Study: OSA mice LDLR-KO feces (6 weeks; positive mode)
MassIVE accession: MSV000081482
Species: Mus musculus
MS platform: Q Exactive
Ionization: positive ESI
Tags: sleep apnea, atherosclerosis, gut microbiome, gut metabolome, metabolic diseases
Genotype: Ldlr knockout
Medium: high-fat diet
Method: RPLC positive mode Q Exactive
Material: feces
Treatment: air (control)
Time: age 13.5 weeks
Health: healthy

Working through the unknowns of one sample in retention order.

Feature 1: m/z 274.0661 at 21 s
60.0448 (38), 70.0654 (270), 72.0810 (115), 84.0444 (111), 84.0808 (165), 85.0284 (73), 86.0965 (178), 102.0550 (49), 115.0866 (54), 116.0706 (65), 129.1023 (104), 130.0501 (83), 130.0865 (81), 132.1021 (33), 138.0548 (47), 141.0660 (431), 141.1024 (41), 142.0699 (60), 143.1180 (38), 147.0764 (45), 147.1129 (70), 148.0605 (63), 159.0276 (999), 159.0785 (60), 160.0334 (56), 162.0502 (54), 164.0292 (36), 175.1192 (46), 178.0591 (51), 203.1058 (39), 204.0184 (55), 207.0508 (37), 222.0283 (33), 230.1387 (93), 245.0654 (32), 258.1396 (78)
By mass alone: 130.0501 C5H8NO3+, 116.0706 C5H10NO2+, 115.0866 C5H11N2O+, 85.0284 C4H5O2+, 84.0444 C4H6NO+, 72.0810 C4H10N+, 70.0654 C4H8N+. Often a marker: 70.0654 (proline immonium); isomers are possible. Candidate ion formulas, none certain: C9H12N3O7+ (score 0.19, explains 70%); C10H13FN3O3S+ (score 0.17, explains 78%). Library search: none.

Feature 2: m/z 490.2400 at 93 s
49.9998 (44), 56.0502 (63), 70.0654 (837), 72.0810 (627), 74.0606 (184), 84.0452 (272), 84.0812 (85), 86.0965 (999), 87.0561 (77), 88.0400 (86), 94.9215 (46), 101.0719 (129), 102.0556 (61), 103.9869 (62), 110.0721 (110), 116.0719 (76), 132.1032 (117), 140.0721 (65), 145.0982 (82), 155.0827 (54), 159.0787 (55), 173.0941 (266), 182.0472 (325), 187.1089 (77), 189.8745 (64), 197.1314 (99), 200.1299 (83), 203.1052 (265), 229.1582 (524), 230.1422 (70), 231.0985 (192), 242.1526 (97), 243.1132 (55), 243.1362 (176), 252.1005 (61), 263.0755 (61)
By mass alone: 102.0556 C4H8NO2+, 101.0719 C4H9N2O+, 88.0400 C3H6NO2+, 87.0561 C3H7N2O+, 86.0965 C5H12N+, 84.0812 C5H10N+, 84.0452 C4H6NO+, 74.0606 C3H8NO+, 72.0810 C4H10N+, 70.0654 C4H8N+, 56.0502 C3H6N+. Often a marker: 86.0965 (leucine or isoleucine immonium), 84.0452 (glutamate or glutamine fragment), 70.0654 (proline immonium); isomers are possible. No confident formula. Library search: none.

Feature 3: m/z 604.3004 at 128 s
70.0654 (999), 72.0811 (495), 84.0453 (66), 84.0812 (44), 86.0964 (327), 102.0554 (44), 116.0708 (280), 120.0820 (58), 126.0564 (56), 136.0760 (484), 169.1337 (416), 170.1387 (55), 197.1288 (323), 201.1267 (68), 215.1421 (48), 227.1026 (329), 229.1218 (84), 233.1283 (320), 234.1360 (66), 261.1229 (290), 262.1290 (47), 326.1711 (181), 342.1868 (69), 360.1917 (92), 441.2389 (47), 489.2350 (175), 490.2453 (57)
Likely beta-casochemotide-1, CC(C)C(NC(=O)C1CCCN1C(=O)C(N)Cc1ccc(O)cc1)C(=O)NC(CCC(=O)O)C(=O)N1CCCC1C(=O)O or a close isomer (C29H41N5O9, [M+H]+). Class: Polypeptides.
Structure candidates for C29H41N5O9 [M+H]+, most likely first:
0.75 beta-casochemotide-1, CC(C)C(NC(=O)C1CCCN1C(=O)C(N)Cc1ccc(O)cc1)C(=O)NC(CCC(=O)O)C(=O)N1CCCC1C(=O)O
0.25 other
Annotated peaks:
489.2350 C24H33N4O7+
441.2389 C25H33N2O5+
360.1917 C19H26N3O4+
342.1868 C12H28N3O8+
326.1711 C15H24N3O5+
261.1229 C14H17N2O3+
234.1360 C11H16N5O+
233.1283 C13H17N2O2+
229.1218 C15H17O2+
227.1026 C10H15N2O4+
215.1421 C15H19O+
201.1267 C14H17O+
197.1288 C10H17N2O2+
169.1337 C9H17N2O+
136.0760 C8H10NO+
116.0708 C5H10NO2+
102.0554 C4H8NO2+
86.0964 C5H12N+
84.0812 C5H10N+
84.0453 C4H6NO+
72.0811 C4H10N+
70.0654 C4H8N+

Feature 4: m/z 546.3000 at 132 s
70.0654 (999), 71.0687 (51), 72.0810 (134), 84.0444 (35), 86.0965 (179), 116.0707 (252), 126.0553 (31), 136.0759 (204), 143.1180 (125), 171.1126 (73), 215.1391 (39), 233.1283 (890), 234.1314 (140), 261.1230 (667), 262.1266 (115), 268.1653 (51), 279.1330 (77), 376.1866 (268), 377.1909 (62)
By mass alone: 116.0707 C5H10NO2+, 86.0965 C5H12N+, 72.0810 C4H10N+, 70.0654 C4H8N+. Often a marker: 86.0965 (leucine or isoleucine immonium), 70.0654 (proline immonium); isomers are possible. No confident formula. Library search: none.

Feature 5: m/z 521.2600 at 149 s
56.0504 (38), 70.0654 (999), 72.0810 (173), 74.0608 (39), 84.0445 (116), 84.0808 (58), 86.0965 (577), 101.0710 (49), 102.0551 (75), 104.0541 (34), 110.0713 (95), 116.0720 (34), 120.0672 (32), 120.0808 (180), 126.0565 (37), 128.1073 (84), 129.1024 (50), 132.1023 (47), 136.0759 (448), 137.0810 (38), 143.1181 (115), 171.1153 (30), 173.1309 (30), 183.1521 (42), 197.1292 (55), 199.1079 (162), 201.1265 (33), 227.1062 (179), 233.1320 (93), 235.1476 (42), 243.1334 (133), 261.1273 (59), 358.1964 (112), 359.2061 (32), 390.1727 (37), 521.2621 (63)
C25H37N4O8+; most likely C25H36N4O8 as [M+H]+. No structure assigned. Class: Polypeptides.
Structure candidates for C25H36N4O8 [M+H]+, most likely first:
0.15 CCC(C)C(NC(=O)C1CCCN1C(=O)C(N)Cc1ccc(O)cc1)C(=O)NC(CCC(=O)O)C(=O)O (in silico)
0.05 CC(C)CC(NC(=O)C1CCCN1C(=O)C(N)Cc1ccc(O)cc1)C(=O)NC(CCC(=O)O)C(=O)O (in silico)
0.80 other
Annotated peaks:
521.2621 C25H37N4O8+ (precursor)
358.1964 C16H28N3O6+
261.1273 C19H17O+
243.1334 C11H19N2O4+
235.1476 C18H19+
233.1320 C18H17+
227.1062 C15H15O2+
199.1079 C9H15N2O3+
197.1292 C10H17N2O2+
143.1181 C7H15N2O+
136.0759 C8H10NO+
132.1023 C6H14NO2+
129.1024 C6H13N2O+
128.1073 C7H14NO+
120.0808 C8H10N+
110.0713 C5H8N3+
102.0551 C4H8NO2+
101.0710 C4H9N2O+
86.0965 C5H12N+
84.0808 C5H10N+
84.0445 C4H6NO+
72.0810 C4H10N+
70.0654 C4H8N+

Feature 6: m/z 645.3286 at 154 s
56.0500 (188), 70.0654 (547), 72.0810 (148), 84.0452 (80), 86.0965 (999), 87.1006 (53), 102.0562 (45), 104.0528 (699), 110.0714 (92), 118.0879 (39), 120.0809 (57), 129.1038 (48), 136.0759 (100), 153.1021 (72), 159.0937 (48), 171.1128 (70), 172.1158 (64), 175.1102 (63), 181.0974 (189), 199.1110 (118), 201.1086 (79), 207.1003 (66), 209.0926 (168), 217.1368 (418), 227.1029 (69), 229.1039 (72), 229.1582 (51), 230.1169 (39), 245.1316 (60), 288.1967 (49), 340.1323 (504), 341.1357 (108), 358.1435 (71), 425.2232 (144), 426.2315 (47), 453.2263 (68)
Tentative composition C28H49N6O9S+.
Structure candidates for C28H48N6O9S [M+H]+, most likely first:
0.18 CCC(C)C(NC(=O)C(CCSC)NC(=O)C1CCCN1C(=O)C(N)CCC(=O)O)C(=O)NCC(=O)NC(C(=O)O)C(C)C
0.82 other
Annotated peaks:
426.2315 C22H36NO5S+
358.1435 C15H24N3O5S+
288.1967 C18H26NO2+
229.1582 C16H21O+
217.1368 C10H21N2OS+
209.0926 C10H13N2O3+
201.1086 C6H13N6O2+
199.1110 C14H15O+
181.0974 C9H13N2O2+
172.1158 C9H18NS+
171.1128 C8H15N2O2+
153.1021 C8H13N2O+
136.0759 C8H10NO+
120.0809 C8H10N+
110.0714 C5H8N3+
104.0528 C4H10NS+
86.0965 C5H12N+
84.0452 C4H6NO+
72.0810 C4H10N+
70.0654 C4H8N+
56.0500 C3H6N+

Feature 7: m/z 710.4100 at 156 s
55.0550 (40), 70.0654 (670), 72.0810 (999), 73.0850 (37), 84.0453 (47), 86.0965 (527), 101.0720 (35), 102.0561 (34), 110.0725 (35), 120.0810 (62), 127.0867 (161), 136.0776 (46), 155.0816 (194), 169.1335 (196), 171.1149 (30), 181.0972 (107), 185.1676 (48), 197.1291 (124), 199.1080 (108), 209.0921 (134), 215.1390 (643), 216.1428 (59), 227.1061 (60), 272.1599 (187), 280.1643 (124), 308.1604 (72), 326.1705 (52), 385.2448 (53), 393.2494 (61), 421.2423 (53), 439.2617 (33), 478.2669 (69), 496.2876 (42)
Likely CC(C)CC(NC(=O)C(NC(=O)C1CCCN1C(=O)C(N)CCC(=O)O)C(C)C)C(=O)NCC(=O)N1CCCC1C(=O)NC(C(=O)O)C(C)C or a close isomer (C33H55N7O10, [M+H]+).
Structure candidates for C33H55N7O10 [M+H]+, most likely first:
0.74 CC(C)CC(NC(=O)C(NC(=O)C1CCCN1C(=O)C(N)CCC(=O)O)C(C)C)C(=O)NCC(=O)N1CCCC1C(=O)NC(C(=O)O)C(C)C
0.26 other
Annotated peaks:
227.1061 C15H15O2+
215.1390 C10H19N2O3+
209.0921 C10H13N2O3+
199.1080 C9H15N2O3+
197.1291 C10H17N2O2+
181.0972 C9H13N2O2+
169.1335 C9H17N2O+
155.0816 C7H11N2O2+
127.0867 C6H11N2O+
120.0810 C8H10N+
86.0965 C5H12N+
84.0453 C4H6NO+
72.0810 C4H10N+
70.0654 C4H8N+

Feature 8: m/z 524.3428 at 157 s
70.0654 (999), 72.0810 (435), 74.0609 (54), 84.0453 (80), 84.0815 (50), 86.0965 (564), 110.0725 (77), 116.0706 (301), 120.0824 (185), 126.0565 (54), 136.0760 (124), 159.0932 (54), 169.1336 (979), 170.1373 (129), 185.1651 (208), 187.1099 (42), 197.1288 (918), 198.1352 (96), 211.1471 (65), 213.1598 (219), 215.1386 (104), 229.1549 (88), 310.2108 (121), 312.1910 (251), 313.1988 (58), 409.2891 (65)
[M+H]+ of C26H45N5O6; a weak lead is CC(C)CC(NC(=O)C(N)C(C)C)C(=O)N1CCCC1C(=O)NC(C(=O)N1CCCC1C(=O)O)C(C)C or something close to it. Class: Polypeptides.
Structure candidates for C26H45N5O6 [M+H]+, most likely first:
0.59 CC(C)CC(NC(=O)C(N)C(C)C)C(=O)N1CCCC1C(=O)NC(C(=O)N1CCCC1C(=O)O)C(C)C
0.03 CCC(C)C(NC(=O)C(N)C(C)C)C(=O)N1CCCC1C(=O)NC(C(=O)N1CCCC1C(=O)O)C(C)C (in silico)
0.38 other
Annotated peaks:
312.1910 C15H26N3O4+
310.2108 C16H28N3O3+
229.1549 C11H21N2O3+
215.1386 C10H19N2O3+
213.1598 C11H21N2O2+
211.1471 C16H19+
198.1352 C8H16N5O+
197.1288 C10H17N2O2+
185.1651 C10H21N2O+
169.1336 C9H17N2O+
136.0760 C8H10NO+
116.0706 C5H10NO2+
86.0965 C5H12N+
84.0815 C5H10N+
84.0453 C4H6NO+
74.0609 C3H8NO+
72.0810 C4H10N+
70.0654 C4H8N+

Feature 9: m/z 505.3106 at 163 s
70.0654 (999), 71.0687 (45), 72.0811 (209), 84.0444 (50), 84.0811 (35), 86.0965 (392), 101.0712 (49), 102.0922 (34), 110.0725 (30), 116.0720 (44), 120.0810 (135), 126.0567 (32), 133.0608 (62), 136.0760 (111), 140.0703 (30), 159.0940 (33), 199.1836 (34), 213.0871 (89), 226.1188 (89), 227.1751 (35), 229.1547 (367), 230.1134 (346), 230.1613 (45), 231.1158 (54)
By mass alone: 120.0810 C8H10N+, 86.0965 C5H12N+, 72.0811 C4H10N+, 70.0654 C4H8N+. Often a marker: 86.0965 (leucine or isoleucine immonium), 70.0654 (proline immonium); isomers are possible. No confident formula. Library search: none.

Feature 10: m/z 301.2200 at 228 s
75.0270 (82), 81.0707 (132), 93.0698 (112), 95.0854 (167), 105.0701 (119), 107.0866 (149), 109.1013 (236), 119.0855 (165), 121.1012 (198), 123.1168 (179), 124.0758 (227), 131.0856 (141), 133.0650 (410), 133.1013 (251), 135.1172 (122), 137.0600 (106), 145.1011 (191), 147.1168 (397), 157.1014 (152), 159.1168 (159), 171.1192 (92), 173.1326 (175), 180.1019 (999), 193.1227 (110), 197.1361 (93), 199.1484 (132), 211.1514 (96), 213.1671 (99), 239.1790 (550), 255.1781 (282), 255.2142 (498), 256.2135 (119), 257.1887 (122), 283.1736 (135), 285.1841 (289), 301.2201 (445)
Mass differences fit CH2O2 to 255.2142, C2H6O to 255.1781. By mass alone: 123.1168 C9H15+, 109.1013 C8H13+, 95.0854 C7H11+, 93.0698 C7H9+, 81.0707 C6H9+. No confident formula. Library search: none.

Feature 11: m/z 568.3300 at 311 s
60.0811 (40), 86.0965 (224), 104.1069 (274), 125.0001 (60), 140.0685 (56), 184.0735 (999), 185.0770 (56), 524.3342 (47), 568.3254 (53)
By mass alone: 104.1069 C5H14NO+, 86.0965 C5H12N+. Often a marker: 104.1069 (choline); isomers are possible. No confident formula. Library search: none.

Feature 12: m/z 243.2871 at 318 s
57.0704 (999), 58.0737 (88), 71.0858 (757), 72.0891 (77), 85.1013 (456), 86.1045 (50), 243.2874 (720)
No confident formula. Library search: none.

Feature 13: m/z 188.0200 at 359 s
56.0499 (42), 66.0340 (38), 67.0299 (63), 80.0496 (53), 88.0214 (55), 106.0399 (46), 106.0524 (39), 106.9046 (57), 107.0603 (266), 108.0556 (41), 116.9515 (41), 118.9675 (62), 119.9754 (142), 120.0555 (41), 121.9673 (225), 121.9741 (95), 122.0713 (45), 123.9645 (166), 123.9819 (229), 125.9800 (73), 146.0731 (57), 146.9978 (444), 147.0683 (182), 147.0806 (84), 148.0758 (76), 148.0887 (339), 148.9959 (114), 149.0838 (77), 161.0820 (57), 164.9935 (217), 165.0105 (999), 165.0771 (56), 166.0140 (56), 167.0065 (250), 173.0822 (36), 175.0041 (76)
Likely calcium adduct ion: CaC3H11NO4Na+.

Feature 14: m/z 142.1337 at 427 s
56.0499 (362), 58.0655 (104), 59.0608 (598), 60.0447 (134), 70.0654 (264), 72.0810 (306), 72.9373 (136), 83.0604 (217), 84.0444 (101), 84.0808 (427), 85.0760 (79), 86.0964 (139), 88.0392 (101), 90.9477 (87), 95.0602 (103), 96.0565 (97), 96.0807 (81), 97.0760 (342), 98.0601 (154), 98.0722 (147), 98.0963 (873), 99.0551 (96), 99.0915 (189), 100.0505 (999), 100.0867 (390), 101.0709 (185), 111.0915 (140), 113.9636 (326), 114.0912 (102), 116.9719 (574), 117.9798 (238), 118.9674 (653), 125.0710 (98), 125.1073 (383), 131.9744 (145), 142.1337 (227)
Composition C7H16N3+; not identified further.
Annotated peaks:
142.1337 C7H16N3+ (precursor)
125.1073 C7H13N2+ (loss of NH3)
111.0915 C6H11N2+ (loss of CH5N)
100.0867 C4H10N3+ (loss of C3H6)
99.0915 C5H11N2+ (loss of C2H5N)
98.0963 C6H12N+ (loss of CH4N2)
98.0722 C4H8N3+ (loss of C3H8)
97.0760 C5H9N2+ (loss of C2H7N)
96.0807 C6H10N+ (loss of CH6N2)
86.0964 C5H12N+ (loss of C2H4N2)
85.0760 C4H9N2+ (loss of C3H7N)
84.0808 C5H10N+ (loss of C2H6N2)
83.0604 C4H7N2+ (loss of C3H9N)
72.0810 C4H10N+ (loss of C3H6N2)
70.0654 C4H8N+ (loss of C3H8N2)
59.0608 C2H7N2+ (loss of C5H9N)
58.0655 C3H8N+ (loss of C4H8N2)
56.0499 C3H6N+ (loss of C4H10N2)
